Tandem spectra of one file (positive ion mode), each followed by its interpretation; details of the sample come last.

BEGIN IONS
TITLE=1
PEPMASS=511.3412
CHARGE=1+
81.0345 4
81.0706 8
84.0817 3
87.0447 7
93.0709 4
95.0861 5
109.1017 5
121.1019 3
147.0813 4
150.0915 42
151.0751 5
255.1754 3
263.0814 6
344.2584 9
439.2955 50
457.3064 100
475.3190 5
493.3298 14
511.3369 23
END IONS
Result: Neutral losses: H2O to 493.3298. Fragments: 493.3298 C27H45N2O6+, 457.3064 C27H41N2O4+, 439.2955 C27H39N2O3+, 150.0915 C9H12NO+. Likely formula C27H46N2O7 ([M+H]+, ion C27H47N2O7+). Estimated probability 0.77. RT = 6.7 min

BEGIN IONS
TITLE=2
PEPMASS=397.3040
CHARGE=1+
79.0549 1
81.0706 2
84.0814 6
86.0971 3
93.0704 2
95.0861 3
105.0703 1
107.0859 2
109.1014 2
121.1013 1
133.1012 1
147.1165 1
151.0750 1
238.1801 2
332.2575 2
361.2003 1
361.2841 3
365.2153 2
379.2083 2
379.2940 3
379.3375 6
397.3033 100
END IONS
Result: Neutral losses: H2O to 379.2940, 2 H2O to 361.2841. Likely formula C20H42N2O4 ([M+Na]+, ion C20H42N2NaO4+). Another ion of the same compound would help confirm this. Estimated probability 0.76. RT = 6.8 min

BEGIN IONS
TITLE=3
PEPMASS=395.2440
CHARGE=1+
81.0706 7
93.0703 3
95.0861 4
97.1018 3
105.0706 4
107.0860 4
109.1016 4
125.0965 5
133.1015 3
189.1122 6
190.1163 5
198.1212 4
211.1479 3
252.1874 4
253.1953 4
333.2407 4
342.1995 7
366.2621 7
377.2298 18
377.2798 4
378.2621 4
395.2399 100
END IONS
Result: Small ions: 133.1015 C10H13+, 125.0965 C8H13O+, 109.1016 C8H13+, 107.0860 C8H11+, 105.0706 C8H9+, 95.0861 C7H11+, 93.0703 C7H9+, 81.0706 C6H9+. Formula: undetermined. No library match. RT = 6.9 min

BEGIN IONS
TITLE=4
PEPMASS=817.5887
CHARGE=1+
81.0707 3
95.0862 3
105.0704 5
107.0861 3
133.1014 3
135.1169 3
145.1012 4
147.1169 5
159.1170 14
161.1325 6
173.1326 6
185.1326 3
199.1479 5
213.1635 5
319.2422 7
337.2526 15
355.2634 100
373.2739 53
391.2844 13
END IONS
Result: Small ions: 173.1326 C13H17+, 161.1325 C12H17+, 159.1170 C12H15+, 147.1169 C11H15+. Formula: undetermined. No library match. RT = 6.9 min

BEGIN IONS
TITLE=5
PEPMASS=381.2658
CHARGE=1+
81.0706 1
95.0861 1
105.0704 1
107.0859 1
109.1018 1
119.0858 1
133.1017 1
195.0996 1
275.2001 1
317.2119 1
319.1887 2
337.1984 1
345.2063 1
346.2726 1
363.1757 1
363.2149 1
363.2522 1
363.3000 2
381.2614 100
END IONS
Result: Small ions: 133.1017 C10H13+, 119.0858 C9H11+, 109.1018 C8H13+, 107.0859 C8H11+, 105.0704 C8H9+, 95.0861 C7H11+, 81.0706 C6H9+. Formula: undetermined. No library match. RT = 6.9 min

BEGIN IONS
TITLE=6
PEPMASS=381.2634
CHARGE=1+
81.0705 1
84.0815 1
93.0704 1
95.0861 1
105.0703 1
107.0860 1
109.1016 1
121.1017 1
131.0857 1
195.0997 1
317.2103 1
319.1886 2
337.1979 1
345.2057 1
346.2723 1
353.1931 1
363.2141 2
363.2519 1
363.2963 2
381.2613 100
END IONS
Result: Small ions: 131.0857 C10H11+, 121.1017 C9H13+, 109.1016 C8H13+, 107.0860 C8H11+, 105.0703 C8H9+, 95.0861 C7H11+, 93.0704 C7H9+, 81.0705 C6H9+. Formula: undetermined. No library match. RT = 6.9 min

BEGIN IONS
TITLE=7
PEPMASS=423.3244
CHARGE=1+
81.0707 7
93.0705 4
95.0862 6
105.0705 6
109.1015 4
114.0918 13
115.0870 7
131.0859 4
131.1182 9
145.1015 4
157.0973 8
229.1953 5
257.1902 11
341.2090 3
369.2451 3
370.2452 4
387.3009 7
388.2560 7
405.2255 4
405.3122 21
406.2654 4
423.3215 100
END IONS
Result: Likely formula C24H42N2O4 ([M+H]+, ion C24H43N2O4+). A better scan would help confirm this. Estimated probability 0.81. RT = 7.2 min

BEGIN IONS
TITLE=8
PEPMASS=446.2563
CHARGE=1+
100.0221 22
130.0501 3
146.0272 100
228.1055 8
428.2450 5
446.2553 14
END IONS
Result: Ranked ion formulas (unconfirmed): C22H40NO6S+ (88% of fragment height). Top candidate: [M+H]+ of C22H39NO6S. Assuming C22H40NO6S+: assigned ions: 146.0272 C5H8NO2S+, 100.0221 C4H6NS+. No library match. RT = 7.3 min

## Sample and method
Organism or sample type: Mus musculus
MS platform: Q Exactive
Preparation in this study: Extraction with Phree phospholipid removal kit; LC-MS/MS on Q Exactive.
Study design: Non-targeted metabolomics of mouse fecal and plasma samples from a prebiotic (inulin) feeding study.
Material: feces
Extract: Phree phospholipid removal kit
Treatment: inulin prebiotic
Dataset: Plasma and Fecal Samples
Accession: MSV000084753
